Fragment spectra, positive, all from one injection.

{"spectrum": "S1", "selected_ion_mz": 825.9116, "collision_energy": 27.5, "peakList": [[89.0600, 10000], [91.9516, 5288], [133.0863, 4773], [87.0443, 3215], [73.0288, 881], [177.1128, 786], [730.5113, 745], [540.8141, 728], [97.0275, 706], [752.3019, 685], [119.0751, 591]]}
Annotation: Fragments with one fitting formula: 89.0600 C4H9O2+, 87.0443 C4H7O2+, 73.0288 C3H5O2+. Possible markers: 89.0600 (polyethylene glycol unit). No formula scored well. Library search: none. It comes off at 90 s.

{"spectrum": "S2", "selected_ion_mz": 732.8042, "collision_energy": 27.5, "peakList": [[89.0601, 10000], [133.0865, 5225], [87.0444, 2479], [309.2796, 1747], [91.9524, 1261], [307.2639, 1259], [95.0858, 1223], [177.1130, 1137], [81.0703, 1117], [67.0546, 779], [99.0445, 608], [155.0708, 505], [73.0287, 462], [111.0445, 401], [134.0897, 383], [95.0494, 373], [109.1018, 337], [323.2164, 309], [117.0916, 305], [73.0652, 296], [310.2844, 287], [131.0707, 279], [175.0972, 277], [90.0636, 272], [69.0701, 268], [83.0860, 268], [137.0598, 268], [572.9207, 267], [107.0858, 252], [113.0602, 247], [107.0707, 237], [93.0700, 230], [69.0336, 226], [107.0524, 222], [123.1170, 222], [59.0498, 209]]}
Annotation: Fragments with one fitting formula: 95.0858 C7H11+, 89.0601 C4H9O2+, 87.0444 C4H7O2+, 81.0703 C6H9+, 67.0546 C5H7+. Possible markers: 89.0601 (polyethylene glycol unit). No formula scored well. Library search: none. The spectrum may be mixed. It comes off at 173 s.

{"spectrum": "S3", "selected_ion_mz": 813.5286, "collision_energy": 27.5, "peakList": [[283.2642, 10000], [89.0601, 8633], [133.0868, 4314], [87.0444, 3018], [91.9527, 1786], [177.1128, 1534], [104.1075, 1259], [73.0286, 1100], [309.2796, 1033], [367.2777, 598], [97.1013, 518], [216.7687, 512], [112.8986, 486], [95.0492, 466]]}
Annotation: Fragments with one fitting formula: 104.1075 C5H14NO+, 97.1013 C7H13+, 89.0601 C4H9O2+, 87.0444 C4H7O2+, 73.0286 C3H5O2+. Possible markers: 89.0601 (polyethylene glycol unit). No formula scored well. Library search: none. It comes off at 203 s.

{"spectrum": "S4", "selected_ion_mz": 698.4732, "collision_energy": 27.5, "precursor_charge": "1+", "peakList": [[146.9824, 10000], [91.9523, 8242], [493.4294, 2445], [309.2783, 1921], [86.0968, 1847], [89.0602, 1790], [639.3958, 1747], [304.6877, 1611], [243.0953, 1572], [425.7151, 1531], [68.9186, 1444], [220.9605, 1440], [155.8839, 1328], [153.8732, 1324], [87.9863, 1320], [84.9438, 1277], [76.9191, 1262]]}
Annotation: Probably PC 28:1, C36H70NO8P, as [M+Na]+. It comes off at 360 s.

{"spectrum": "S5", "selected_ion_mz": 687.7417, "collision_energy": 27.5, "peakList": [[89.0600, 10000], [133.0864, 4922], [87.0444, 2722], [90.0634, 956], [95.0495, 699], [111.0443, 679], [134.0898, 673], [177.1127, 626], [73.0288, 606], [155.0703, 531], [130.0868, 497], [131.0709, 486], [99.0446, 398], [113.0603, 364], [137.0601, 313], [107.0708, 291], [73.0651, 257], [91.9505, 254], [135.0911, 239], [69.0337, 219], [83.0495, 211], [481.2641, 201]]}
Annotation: Fragments with one fitting formula: 89.0600 C4H9O2+, 87.0444 C4H7O2+, 73.0288 C3H5O2+. Possible markers: 89.0600 (polyethylene glycol unit). No formula scored well. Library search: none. It comes off at 72 s.

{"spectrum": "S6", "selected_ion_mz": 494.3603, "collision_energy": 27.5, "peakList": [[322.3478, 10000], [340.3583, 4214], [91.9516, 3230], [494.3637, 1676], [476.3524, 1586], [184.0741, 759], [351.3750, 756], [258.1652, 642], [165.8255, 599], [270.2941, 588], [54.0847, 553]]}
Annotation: Probably LPE O-20:1, C25H52NO6P, as [M+H]+. It comes off at 324 s.
Peaks:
494.3637 C25H53NO6P+ precursor
476.3524 C25H51NO5P+ loss of H2O
340.3583 C22H46NO+ loss of C3H7O5P
322.3478 C22H44N+ loss of C3H9O6P
184.0741 C5H15NO4P+

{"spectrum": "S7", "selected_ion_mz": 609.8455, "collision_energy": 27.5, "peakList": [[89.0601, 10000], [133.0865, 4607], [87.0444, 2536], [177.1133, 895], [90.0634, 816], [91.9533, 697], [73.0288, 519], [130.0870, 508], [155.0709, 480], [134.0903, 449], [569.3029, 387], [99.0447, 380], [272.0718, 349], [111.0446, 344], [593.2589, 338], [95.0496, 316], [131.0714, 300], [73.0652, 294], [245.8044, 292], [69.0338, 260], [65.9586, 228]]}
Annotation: Fragments with one fitting formula: 89.0601 C4H9O2+, 87.0444 C4H7O2+, 73.0288 C3H5O2+. Possible markers: 89.0601 (polyethylene glycol unit). No formula scored well. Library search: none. It comes off at 77 s.

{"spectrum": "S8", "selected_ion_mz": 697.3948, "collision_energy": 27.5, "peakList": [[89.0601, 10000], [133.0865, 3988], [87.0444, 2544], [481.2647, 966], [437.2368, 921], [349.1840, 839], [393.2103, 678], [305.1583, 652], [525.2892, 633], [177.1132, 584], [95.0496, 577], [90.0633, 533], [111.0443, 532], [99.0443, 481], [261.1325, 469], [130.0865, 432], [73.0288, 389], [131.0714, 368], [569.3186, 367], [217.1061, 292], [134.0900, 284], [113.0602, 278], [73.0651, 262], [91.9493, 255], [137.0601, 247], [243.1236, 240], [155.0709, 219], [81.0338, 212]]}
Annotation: Fragments with one fitting formula: 89.0601 C4H9O2+, 87.0444 C4H7O2+. Possible markers: 89.0601 (polyethylene glycol unit). No formula scored well. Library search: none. It comes off at 79 s.

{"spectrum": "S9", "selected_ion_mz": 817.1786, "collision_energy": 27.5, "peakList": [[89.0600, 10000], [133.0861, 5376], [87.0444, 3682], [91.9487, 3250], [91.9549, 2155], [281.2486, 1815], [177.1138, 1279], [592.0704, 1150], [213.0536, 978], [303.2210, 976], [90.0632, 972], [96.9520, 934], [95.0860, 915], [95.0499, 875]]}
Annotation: Fragments with one fitting formula: 95.0860 C7H11+, 89.0600 C4H9O2+, 87.0444 C4H7O2+. Possible markers: 89.0600 (polyethylene glycol unit). No formula scored well. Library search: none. It comes off at 145 s.

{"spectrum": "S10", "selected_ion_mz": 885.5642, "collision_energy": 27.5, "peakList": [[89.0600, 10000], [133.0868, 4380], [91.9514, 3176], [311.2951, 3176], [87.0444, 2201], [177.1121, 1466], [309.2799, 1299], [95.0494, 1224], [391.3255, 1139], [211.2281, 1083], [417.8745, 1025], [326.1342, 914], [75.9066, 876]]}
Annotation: Fragments with one fitting formula: 89.0600 C4H9O2+, 87.0444 C4H7O2+. Possible markers: 89.0600 (polyethylene glycol unit). No formula scored well. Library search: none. The spectrum may be mixed. It comes off at 233 s.

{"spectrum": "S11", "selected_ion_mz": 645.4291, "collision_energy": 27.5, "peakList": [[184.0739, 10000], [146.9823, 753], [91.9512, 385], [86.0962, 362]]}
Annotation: Composition C32H64NNaO8P+; not identified further. Class: Glycerophospholipids. The selected precursor is its M+1 isotope peak. The spectrum may be mixed. It comes off at 295 s.

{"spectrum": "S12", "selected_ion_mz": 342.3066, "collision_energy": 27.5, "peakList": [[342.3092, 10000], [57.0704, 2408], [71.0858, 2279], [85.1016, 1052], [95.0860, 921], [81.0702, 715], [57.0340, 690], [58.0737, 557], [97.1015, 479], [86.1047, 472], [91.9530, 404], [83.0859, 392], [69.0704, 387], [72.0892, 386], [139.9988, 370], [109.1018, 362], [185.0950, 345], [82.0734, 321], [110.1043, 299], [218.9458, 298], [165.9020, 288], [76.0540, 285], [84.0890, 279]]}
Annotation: A weak lead: MG 18:0, C21H42O4, [M+H-H2O]+. The selected precursor is its M+1 isotope peak. It comes off at 243 s.

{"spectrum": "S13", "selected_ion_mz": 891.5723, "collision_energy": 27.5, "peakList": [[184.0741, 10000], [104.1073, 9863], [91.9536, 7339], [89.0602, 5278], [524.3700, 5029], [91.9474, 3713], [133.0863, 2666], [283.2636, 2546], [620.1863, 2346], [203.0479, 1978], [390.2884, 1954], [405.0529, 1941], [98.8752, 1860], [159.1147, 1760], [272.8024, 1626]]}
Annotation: Fragments with one fitting formula: 104.1073 C5H14NO+, 89.0602 C4H9O2+. Possible markers: 104.1073 (choline), 89.0602 (polyethylene glycol unit). No formula scored well. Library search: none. The spectrum may be mixed. It comes off at 238 s.

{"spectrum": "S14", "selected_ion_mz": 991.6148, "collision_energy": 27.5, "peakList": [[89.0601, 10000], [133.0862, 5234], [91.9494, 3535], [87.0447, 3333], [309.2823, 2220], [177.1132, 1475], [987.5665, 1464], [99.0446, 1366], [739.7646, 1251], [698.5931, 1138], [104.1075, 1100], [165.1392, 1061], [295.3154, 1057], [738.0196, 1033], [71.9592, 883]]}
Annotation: Fragments with one fitting formula: 165.1392 C10H17N2+, 104.1075 C5H14NO+, 89.0601 C4H9O2+, 87.0447 C4H7O2+. Possible markers: 89.0601 (polyethylene glycol unit). No formula scored well. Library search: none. It comes off at 148 s.

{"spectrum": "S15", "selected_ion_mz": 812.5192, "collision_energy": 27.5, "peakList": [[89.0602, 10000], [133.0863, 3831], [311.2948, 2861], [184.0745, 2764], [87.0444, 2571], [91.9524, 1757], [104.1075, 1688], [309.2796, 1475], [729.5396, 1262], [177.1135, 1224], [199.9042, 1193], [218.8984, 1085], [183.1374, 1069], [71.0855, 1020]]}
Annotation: Fragments with one fitting formula: 104.1075 C5H14NO+, 89.0602 C4H9O2+, 87.0444 C4H7O2+, 71.0855 C5H11+. Possible markers: 104.1075 (choline), 89.0602 (polyethylene glycol unit). No formula scored well. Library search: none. It comes off at 230 s.

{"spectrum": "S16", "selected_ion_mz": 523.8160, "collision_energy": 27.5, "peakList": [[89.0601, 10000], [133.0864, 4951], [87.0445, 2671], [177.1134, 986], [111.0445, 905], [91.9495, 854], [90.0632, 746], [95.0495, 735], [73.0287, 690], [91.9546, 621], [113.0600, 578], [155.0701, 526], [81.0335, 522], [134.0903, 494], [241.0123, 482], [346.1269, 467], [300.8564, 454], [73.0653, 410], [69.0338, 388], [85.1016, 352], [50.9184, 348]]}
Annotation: Fragments with one fitting formula: 89.0601 C4H9O2+, 87.0445 C4H7O2+, 73.0287 C3H5O2+. Possible markers: 89.0601 (polyethylene glycol unit). No formula scored well. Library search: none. It comes off at 72 s.

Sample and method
Instrument: Thermo Q Exactive Orbitrap
Study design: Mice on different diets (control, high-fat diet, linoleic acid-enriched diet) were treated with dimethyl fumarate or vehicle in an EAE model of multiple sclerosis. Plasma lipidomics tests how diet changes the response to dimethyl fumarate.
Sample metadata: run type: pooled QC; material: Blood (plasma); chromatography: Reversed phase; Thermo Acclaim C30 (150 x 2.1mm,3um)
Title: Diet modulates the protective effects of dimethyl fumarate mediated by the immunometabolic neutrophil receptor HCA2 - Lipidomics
